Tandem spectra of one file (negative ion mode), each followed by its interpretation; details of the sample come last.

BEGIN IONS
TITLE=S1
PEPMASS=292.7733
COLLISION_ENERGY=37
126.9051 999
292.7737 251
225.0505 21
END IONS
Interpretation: Likely inorganic or metal-containing ion. RT 21.7 min.

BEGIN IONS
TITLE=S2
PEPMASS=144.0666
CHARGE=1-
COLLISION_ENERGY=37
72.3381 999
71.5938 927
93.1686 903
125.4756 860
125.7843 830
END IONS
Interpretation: Composition C6H10NO3-; not identified further. This scan alone may not settle the call. Some main peaks are unassigned, so the spectrum may be mixed. RT 21.8 min.

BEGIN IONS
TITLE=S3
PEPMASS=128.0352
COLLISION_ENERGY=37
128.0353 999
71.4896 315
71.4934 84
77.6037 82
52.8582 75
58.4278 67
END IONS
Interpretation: Tentative composition C5H6NO3-. Another ion of the same compound would help confirm this. RT 21.8 min.

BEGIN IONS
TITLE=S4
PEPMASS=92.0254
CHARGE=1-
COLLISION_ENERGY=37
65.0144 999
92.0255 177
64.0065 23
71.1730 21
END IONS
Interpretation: C4H2N3-; most likely C4H3N3 as [M-H]-. No structure assigned. Class: Organonitrogen compounds. RT 21.5 min.
Peaks:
m/z 65.0144 C3HN2- loss of HCN
m/z 92.0255 C4H2N3- precursor
Structure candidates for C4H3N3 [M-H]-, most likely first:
2-(aminomethylidene)propanedinitrile, N#CC(C#N)=CN: 0.29
2-aminobut-2-enedinitrile, N#CC=C(N)C#N: 0.05
1H-pyrazole-4-carbonitrile, N#Cc1cn[nH]c1: 0.04
something else: 0.62

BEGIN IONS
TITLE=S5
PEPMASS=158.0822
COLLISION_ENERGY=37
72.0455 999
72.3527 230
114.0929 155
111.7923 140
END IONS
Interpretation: C7H12NO3-; most likely C7H13NO3 as [M-H]-. No structure assigned. RT 21.4 min.
Peaks:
m/z 72.0455 C3H6NO- loss of C4H6O2
m/z 114.0929 C6H12NO- loss of CO2

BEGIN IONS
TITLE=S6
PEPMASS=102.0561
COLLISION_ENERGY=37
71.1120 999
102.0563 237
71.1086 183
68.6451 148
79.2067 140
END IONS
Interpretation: Tentative composition C4H8NO2-. May be an in-source fragment. Some main peaks are unassigned, so the spectrum may be mixed. RT 21.5 min.

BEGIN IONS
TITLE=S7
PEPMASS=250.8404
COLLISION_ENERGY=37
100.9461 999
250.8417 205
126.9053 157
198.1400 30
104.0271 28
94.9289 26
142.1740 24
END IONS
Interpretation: Likely inorganic or metal-containing ion. RT 21.4 min.

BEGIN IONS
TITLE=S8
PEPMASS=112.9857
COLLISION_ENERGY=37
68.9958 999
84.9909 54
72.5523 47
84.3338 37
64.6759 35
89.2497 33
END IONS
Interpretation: [M-H]- of C2HF3O2; a weak lead is Trifluoroacetic acid, O=C(O)C(F)(F)F or something close to it. Class: Carboxylic acids and derivatives. RT 21.9 min.
Peaks:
m/z 68.9958 CF3- loss of CO2
m/z 84.9909 CF3O- loss of CO
Structure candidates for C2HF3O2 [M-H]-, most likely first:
Trifluoroacetic acid, O=C(O)C(F)(F)F: 0.48
something else: 0.52

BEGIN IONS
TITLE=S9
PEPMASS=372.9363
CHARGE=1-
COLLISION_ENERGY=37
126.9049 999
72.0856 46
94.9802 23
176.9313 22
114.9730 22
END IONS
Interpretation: Likely inorganic or metal-containing ion. RT 21.6 min.

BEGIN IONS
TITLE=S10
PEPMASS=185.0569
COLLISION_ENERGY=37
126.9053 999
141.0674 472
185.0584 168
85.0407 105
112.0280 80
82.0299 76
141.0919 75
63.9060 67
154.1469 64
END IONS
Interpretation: Tentative composition C7H9N2O4-. RT 21.8 min.

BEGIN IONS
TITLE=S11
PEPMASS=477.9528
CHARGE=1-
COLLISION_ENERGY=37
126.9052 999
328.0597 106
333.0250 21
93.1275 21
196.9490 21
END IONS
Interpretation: Likely inorganic or metal-containing ion. RT 21.3 min.

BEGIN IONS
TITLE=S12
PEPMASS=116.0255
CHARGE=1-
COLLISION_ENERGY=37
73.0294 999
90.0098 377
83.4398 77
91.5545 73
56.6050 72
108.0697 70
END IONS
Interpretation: Composition C6H2N3-; not identified further. This scan alone may not settle the call. Some main peaks are unassigned, so the spectrum may be mixed. The spectrum may be mixed. RT 21.9 min.

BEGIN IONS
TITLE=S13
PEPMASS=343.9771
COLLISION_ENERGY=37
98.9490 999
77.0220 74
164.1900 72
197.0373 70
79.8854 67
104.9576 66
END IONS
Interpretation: Likely inorganic or metal-containing ion. RT 21.7 min.

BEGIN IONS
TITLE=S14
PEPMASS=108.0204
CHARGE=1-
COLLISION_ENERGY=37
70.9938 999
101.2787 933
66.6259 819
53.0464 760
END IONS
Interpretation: Composition C4H2N3O-; not identified further. This scan alone may not settle the call. Some main peaks are unassigned, so the spectrum may be mixed. RT 21.7 min.

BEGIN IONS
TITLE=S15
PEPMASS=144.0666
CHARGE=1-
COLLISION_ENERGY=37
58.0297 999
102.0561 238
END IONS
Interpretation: [M-H]- of C6H11NO3; a weak lead is 4-acetamidobutanoate, CC(=O)NCCCC(=O)O or something close to it. Class: Carboxylic acids and derivatives. RT 21.5 min.
Peaks:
m/z 58.0297 C2H4NO- loss of C4H6O2
m/z 102.0561 C4H8NO2- loss of C2H2O
Structure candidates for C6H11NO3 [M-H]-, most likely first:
4-acetamidobutanoate, CC(=O)NCCCC(=O)O: 0.35
2-acetamidobutanoic acid, CCC(NC(C)=O)C(=O)O: 0.03
3-acetamidobutanoic acid, CC(=O)NC(C)CC(=O)O: 0.03
something else: 0.59

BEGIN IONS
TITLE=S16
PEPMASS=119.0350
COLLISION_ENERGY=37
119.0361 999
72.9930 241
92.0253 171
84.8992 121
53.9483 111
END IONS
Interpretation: Composition C4H7O4-; not identified further. RT 21.4 min.

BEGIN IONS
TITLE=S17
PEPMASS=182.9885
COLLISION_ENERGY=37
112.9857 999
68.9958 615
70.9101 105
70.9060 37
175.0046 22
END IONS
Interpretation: Likely inorganic or metal-containing ion. RT 21.6 min.

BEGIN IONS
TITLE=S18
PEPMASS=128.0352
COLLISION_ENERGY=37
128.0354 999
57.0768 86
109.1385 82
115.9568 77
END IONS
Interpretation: Tentative composition C5H6NO3-. RT 21.4 min.

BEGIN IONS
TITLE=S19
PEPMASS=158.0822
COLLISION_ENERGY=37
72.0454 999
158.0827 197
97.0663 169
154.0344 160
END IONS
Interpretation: C7H12NO3-; most likely C7H13NO3 as [M-H]-. No structure assigned. RT 21.8 min.
Peaks:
m/z 72.0454 C3H6NO- loss of C4H6O2
m/z 97.0663 C6H9O- loss of CH3NO2
m/z 158.0827 C7H12NO3- precursor

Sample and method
Organism or sample type: Mus musculus
Mass spectrometer: Thermo Q Exactive Plus Orbitrap
Sample metadata: genotype: GLS2 knockout; time: 60 min after glutamine; material: primary hepatocytes; treatment: 5 mM glutamine resupply after glutamine-free medium; chromatography: Other; HILICpak VT50 2D column (150 mm x 2.0 mm, 5 µm particle size, Shodex, Japan)
Title: GLS2KO vs WT mouse hepatocytes
